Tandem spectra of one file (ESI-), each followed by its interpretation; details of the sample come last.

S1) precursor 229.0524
VS [over 50%]: 149.097 [C10H13O-]
M [5 to 20%]: 150.101, 229.052 [C10H13O4S- (precursor)]
Identity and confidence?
C10H13O4S-; most likely C10H14O4S as [M-H]-. No structure assigned. Likely class: Organic sulfuric acids and derivatives. A better scan would help confirm this. (p = 0.93). RT = 400 s CE 15.
Ranked candidates for C10H14O4S [M-H]-: (2-methyl-5-propan-2-ylphenyl) hydrogen sulfate, Cc1ccc(C(C)C)cc1OS(=O)(=O)O 8%; CC(C)(C)c1cccc(OS(=O)(=O)O)c1 (in silico) 5%; thymol sulfate, Cc1ccc(C(C)C)c(OS(=O)(=O)O)c1 3%; not listed 84%

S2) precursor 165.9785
VS [over 50%]: 165.982
S [20 to 50%]: 134.008 [C7H4NS-]
M [5 to 20%]: 115.031
Which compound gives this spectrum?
Likely 2-Mercaptobenzothiazole, Sc1nc2ccccc2s1 (C7H5NS2, [M-H]-). A better scan would help confirm this. (p = 0.71). RT = 382 s CE 15.
Ranked candidates for C7H5NS2 [M-H]-: 2-Mercaptobenzothiazole, Sc1nc2ccccc2s1 71%; not listed 29%

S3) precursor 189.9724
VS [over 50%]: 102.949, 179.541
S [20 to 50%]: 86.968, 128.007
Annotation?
Composition C6H5ClNO2S-; not identified further. A better scan would help confirm this. Some main peaks are unassigned, so the spectrum may be mixed. RT = 422 s CE 15.

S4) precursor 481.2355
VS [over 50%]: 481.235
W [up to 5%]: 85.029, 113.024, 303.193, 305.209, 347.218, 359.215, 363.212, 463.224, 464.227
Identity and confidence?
Ion formula probably C25H35O9-. What was isolated is the M+2 isotope of that ion. RT = 387 s CE 15.

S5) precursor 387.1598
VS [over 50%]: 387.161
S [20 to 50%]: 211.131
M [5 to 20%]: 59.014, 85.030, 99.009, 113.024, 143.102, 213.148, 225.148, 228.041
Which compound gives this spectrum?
Formula candidates: C17H27N2O6S-, score 0.24. RT = 384 s CE 15.

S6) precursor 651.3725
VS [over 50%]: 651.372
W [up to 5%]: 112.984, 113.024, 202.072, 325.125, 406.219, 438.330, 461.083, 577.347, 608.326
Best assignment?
Not annotated. RT = 392 s CE 15.

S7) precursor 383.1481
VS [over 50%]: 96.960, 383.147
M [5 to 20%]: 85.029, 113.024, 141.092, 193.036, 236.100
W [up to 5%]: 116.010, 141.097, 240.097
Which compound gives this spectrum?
Formula candidates: C14H27N2O8S-, score 0.13. RT = 373 s CE 15.

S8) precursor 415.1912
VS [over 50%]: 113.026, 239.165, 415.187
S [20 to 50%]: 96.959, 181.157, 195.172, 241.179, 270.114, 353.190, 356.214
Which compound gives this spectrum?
Unknown. RT = 402 s CE 15.

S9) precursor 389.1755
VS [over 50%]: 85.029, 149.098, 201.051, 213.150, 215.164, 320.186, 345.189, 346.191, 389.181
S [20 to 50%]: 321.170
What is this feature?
No annotation. RT = 394 s CE 15.

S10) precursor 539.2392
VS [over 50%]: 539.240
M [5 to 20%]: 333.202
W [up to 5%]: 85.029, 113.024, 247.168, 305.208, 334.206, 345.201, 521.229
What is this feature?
Formula candidates: C29H35N2O8-, score 0.37. RT = 383 s CE 15.

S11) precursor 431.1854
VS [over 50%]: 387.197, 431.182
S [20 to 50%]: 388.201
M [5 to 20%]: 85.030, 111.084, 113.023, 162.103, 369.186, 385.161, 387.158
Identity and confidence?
Neutral losses: CO2 to 387.197. RT = 373 s CE 15.

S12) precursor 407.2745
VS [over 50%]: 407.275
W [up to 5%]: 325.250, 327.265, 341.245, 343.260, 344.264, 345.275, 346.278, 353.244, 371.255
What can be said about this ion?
Neutral losses: 2 H2O to 371.255, 3 H2O to 353.244, CH2O2 + H2O to 343.260. RT = 412 s CE 15.

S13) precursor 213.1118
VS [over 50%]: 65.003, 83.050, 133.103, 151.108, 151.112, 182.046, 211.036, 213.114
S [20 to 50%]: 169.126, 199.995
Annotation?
Composition C11H17O4-; not identified further. A better scan would help confirm this. RT = 380 s CE 15.

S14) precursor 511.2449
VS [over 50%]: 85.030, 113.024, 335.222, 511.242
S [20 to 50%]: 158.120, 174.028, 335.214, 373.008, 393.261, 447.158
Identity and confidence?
Neutral losses: C6H8O6 to 335.214. RT = 390 s CE 15.

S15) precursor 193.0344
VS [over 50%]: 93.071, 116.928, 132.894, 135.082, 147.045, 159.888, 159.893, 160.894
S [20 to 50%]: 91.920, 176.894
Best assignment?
Ion formula probably C6H9O7-. This ion alone may not settle the call. Some main peaks are unassigned, so the spectrum may be mixed. RT = 401 s CE 15.

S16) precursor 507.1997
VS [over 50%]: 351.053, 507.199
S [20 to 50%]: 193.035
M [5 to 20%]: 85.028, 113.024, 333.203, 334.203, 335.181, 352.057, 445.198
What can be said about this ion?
No annotation. RT = 372 s CE 15.

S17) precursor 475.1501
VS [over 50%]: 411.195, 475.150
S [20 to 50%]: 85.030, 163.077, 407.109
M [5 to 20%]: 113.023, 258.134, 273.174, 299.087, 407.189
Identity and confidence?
No annotation. RT = 368 s CE 15.

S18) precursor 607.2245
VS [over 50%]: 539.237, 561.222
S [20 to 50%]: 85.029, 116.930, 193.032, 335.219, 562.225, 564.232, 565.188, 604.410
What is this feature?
Ion formula probably C26H39O16-. Some main peaks are unassigned, so the spectrum may be mixed. RT = 385 s CE 15.

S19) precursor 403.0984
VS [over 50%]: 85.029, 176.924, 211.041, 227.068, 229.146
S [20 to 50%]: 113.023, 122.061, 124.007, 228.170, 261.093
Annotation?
Neutral losses: C6H8O6 to 227.068. RT = 377 s CE 15.

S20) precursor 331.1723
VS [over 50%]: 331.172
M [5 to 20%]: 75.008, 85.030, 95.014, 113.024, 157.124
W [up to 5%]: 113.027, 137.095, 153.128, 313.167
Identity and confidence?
Unassigned. RT = 415 s CE 15.

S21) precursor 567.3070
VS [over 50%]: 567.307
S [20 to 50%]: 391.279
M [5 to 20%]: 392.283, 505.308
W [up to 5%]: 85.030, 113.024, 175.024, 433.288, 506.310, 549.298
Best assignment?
Formula candidates: C32H43N2O7-, score 0.64; C25H48N2O10P-, score 0.21. The first would be C32H44N2O7 as [M-H]-. Under C32H43N2O7-: peaks explained: 549.298 C32H41N2O6-, 505.308 C31H41N2O4-, 433.288 C28H37N2O2-, 175.024 C6H7O6-, 113.024 C5H5O3-, 85.030 C4H5O2-. Neutral losses: C6H8O6 to 391.279. RT = 416 s CE 15.

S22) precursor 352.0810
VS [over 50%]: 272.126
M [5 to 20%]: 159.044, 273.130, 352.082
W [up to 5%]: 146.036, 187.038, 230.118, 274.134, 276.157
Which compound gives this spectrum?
Formula candidates: C11H18N3O8S-, score 0.23. Neutral losses: SO3 to 272.126. RT = 387 s CE 15.

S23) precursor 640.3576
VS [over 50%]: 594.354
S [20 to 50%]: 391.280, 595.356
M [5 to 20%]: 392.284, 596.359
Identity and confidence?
Formula candidates: C35H50N3O8-, score 0.10. Neutral losses: CH2O2 to 594.354. RT = 409 s CE 15.

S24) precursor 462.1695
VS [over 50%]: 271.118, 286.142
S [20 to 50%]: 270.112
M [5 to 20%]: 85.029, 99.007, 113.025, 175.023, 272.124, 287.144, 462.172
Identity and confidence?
Formula candidates: C22H28N3O6S-, score 0.27. RT = 375 s CE 15.

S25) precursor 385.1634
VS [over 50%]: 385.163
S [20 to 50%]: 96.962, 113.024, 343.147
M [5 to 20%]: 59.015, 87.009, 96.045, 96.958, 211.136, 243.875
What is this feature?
No confident match or formula. RT = 381 s CE 15.

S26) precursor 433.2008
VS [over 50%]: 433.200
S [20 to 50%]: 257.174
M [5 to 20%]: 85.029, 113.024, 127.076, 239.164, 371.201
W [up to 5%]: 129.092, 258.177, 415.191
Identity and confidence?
Neutral losses: H2O to 415.191. RT = 378 s CE 15.

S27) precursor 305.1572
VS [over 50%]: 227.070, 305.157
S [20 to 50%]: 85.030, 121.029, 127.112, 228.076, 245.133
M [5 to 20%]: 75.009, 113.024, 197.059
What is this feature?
Not annotated. RT = 403 s CE 15.

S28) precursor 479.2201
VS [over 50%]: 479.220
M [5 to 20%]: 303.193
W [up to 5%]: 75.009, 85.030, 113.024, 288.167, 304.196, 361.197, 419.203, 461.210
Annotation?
Formula candidates: C24H35N2O6S-, score 0.21. Neutral losses: H2O to 461.210, C2H4O2 to 419.203. RT = 395 s CE 15.

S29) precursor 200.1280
VS [over 50%]: 158.118 [C8H16NO2-]
M [5 to 20%]: 159.123
W [up to 5%]: 96.100, 112.083
What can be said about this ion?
C10H18NO3-; most likely C10H19NO3 as [M-H]-. No structure assigned. A better scan would help confirm this. (p = 0.78). RT = 391 s CE 15.
Ranked candidates for C10H19NO3 [M-H]-: N-Acetylaminooctanoic acid, CCCCCCC(NC(C)=O)C(=O)O 21%; 2-acetamido-6-methylheptanoic acid, CC(=O)NC(CCCC(C)C)C(=O)O 8%; not listed 71%

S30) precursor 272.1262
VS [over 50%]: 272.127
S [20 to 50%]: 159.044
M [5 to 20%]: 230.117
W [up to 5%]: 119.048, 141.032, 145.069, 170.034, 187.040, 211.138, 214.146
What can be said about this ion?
Formula candidates: C9H23NO6P-, score 0.39; C11H18N3O5-, score 0.14. Neutral losses: C2H2O to 230.117. RT = 390 s CE 15.

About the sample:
Instrument: Waters SYNAPT G2-S
